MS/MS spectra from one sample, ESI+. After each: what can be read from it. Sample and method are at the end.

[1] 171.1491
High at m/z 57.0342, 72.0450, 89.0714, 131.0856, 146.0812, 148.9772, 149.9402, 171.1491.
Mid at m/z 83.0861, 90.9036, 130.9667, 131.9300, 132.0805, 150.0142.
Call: Likely formula C9H18N2O ([M+H]+, ion C9H19N2O+). Eluted at 328 s.

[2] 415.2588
High at m/z 251.1791 [C19H23+], 297.1845 [C20H25O2+].
Mid at m/z 195.1167 [C15H15+], 252.1826, 298.1879.
Low at m/z 60.0450 [C2H6NO+], 74.0970 [C4H12N+], 145.1010, 157.1012 [C12H13+], 201.0910 [C13H13O2+], 253.1946 [C19H25+].
Call: Best ion formula, uncertain: C24H35N2O4+. Eluted at 330 s.

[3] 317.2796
High at m/z 74.0970 [C4H12N+].
Mid at m/z 93.0700 [C7H9+], 95.0857 [C7H11+], 105.0697 [C8H9+], 107.0859 [C8H11+], 109.1011 [C8H13+], 119.0856 [C9H11+], 121.1013, 123.0802 [C8H11O+], 133.1012, 145.1008, 149.0965 [C10H13O+], 218.2426, 254.1978.
Call: Best ion formula, uncertain: C17H37N2O3+. A better scan would help confirm this. Eluted at 330 s.

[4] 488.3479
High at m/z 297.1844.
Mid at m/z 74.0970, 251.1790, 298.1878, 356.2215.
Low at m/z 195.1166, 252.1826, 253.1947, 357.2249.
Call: Formula candidates: C28H46N3O4+ 0.27. Eluted at 331 s.

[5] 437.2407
High at m/z 437.2404 [precursor].
Mid at m/z 74.0970 [C4H12N+], 378.2033 [C22H29NNaO3+].
Low at m/z 57.0706 [C4H9+], 82.0267 [C2H5NNaO+], 379.2067.
Call: Best ion formula, uncertain: C24H34N2NaO4+. Another ion of the same compound would help confirm this. Eluted at 331 s.

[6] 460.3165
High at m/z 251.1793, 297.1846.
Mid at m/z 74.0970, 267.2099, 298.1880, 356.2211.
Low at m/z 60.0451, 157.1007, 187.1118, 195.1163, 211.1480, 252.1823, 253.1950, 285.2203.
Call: Formula candidates: C26H42N3O4+ 0.49. Eluted at 332 s.

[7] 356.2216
High at m/z 195.1166 [C15H15+], 251.1789 [C19H23+], 253.1945 [C19H25+], 297.1843 [C20H25O2+], 316.2265.
Mid at m/z 131.0855, 145.1010, 157.1010 [C12H13+], 171.1166 [C13H15+], 211.1478 [C16H19+], 252.1825, 298.1870, 299.1997 [C20H27O2+], 317.2299.
Call: Best ion formula, uncertain: C22H30NO3+. Eluted at 332 s.

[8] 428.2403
High at m/z 74.0970 [C4H12N+].
Mid at m/z 57.0706 [C4H9+], 154.1228 [C9H16NO+], 428.2419 [precursor].
Low at m/z 60.0450 [C2H6NO+], 73.0474, 95.0859 [C7H11+], 107.0858 [C8H11+], 145.1013, 171.1166 [C13H15+], 197.1335 [C15H17+], 222.8032, 267.2104 [C20H27+], 313.2155 [C21H29O2+].
Call: Best ion formula, uncertain: C23H35NNaO5+. Another ion of the same compound would help confirm this. Eluted at 333 s.

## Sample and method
Source given for the study: environmental samples
Mass spectrometer: Q Exactive HF
Preparation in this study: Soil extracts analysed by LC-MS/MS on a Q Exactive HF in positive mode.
Setting: forest
Method: positive mode LC-MS/MS, Q Exactive HF
Material: forest soil
Project: Tuebingen Forest Soil Meta-Metabolome
Tags: Soil, Meta-Metabolome
Repository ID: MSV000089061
